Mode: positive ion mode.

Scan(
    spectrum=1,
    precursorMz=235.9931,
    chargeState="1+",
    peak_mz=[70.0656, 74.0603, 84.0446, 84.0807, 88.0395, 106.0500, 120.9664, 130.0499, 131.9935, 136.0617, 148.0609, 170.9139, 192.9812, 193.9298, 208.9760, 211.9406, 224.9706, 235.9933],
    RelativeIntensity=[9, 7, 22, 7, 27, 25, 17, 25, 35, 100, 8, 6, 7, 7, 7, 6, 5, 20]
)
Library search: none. No formula scored well. Retention time: 19 s.

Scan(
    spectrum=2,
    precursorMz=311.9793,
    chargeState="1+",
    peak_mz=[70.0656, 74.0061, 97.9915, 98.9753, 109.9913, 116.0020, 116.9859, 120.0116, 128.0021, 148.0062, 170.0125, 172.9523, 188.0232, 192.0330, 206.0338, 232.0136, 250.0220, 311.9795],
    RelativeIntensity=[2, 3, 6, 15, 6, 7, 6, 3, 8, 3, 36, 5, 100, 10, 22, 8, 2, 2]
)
Likely metal adduct ion. Retention time: 20 s.

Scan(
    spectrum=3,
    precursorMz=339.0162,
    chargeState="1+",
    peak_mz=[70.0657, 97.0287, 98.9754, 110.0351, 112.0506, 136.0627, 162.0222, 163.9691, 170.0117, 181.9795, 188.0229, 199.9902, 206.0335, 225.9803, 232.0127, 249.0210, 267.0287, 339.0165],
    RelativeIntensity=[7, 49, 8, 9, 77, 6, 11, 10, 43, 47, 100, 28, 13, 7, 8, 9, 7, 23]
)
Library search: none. Tentative formulas, best first: C8H12N4O7PS+ 0.08. Small ions: 112.0506 C4H6N3O+, 110.0351 C4H4N3O+, 97.0287 C5H5O2+, 70.0657 C4H8N+. Retention time: 20 s.

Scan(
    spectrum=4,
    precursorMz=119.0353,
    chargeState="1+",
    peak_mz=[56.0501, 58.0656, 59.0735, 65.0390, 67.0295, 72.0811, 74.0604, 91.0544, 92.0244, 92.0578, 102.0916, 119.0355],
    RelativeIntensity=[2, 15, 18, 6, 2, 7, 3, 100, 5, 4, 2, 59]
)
The ion is C5H3N4+. This ion alone may not settle the call. Retention time: 20 s.

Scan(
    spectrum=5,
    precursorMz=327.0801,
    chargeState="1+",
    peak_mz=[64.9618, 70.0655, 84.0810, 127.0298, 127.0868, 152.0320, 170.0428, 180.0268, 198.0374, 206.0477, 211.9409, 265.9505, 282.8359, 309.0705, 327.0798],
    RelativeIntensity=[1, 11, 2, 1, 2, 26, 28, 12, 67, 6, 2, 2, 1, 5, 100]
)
[M+Na]+ of C11H16N2O8; probably spaglumic acid, CC(=O)NC(CC(=O)O)C(=O)NC(CCC(=O)O)C(=O)O or a near isomer. Likely class: Carboxylic acids and derivatives. Retention time: 23 s.
Annotated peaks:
- m/z 70.0655 C4H8N+
- m/z 152.0320 C5H7NNaO3+
- m/z 170.0428 C5H9NNaO4+
- m/z 180.0268 C6H7NNaO4+
- m/z 198.0374 C6H9NNaO5+
- m/z 309.0705 C11H14N2NaO7+ loss of H2O
- m/z 327.0798 precursor
Candidates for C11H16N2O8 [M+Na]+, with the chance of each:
- spaglumic acid, CC(=O)NC(CC(=O)O)C(=O)NC(CCC(=O)O)C(=O)O: 0.82
- CC(=O)NC(CC(=O)NC(CCC(=O)O)C(=O)O)C(=O)O: 0.09
- not listed: 0.09

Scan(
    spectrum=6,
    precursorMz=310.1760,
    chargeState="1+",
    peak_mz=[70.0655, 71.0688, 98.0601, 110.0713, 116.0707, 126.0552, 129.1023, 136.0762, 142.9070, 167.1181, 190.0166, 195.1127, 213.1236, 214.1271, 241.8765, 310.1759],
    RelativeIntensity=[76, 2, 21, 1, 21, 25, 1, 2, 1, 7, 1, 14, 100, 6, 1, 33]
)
[M+H]+ of C15H23N3O4; probably Pro-Pro-Pro, O=C(O)C1CCCN1C(=O)C1CCCN1C(=O)C1CCCN1 or a near isomer. Likely class: Polypeptides. Retention time: 24 s.
Annotated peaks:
- m/z 70.0655 C4H8N+
- m/z 98.0601 C5H8NO+
- m/z 116.0707 C5H10NO2+
- m/z 126.0552 C6H8NO2+
- m/z 167.1181 C9H15N2O+
- m/z 195.1127 C10H15N2O2+
- m/z 213.1236 C10H17N2O3+ loss of C5H7NO
- m/z 310.1759 precursor
Candidates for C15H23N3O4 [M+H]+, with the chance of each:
- Pro-Pro-Pro, O=C(O)C1CCCN1C(=O)C1CCCN1C(=O)C1CCCN1: 0.79
- not listed: 0.21

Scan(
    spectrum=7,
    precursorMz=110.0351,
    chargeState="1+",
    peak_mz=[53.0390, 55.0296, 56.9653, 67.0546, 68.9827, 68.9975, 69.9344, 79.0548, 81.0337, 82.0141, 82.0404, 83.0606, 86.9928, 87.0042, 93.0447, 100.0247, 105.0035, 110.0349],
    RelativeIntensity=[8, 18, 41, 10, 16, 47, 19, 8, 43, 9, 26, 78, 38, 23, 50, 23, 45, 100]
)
The ion is C4H4N3O+. Possibly formed in the source. Some main peaks are unassigned, so the spectrum may be mixed. Retention time: 26 s.

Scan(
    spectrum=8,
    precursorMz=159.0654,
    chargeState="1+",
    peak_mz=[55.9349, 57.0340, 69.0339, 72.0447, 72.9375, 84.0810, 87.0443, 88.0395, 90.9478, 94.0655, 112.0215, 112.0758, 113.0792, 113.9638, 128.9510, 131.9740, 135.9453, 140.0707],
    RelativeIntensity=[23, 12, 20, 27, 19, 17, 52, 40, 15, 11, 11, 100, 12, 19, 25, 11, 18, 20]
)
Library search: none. No formula scored well. Small ions: 94.0655 C6H8N+, 88.0395 C3H6NO2+, 87.0443 C4H7O2+, 69.0339 C4H5O+, 57.0340 C3H5O+. Retention time: 26 s.

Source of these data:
Source: Mus musculus
Instrument: Q Exactive
Preparation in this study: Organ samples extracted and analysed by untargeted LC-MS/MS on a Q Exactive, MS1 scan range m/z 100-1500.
Sex: female
Material: brain
Project: ABX 3D Mouse Plates 22-28
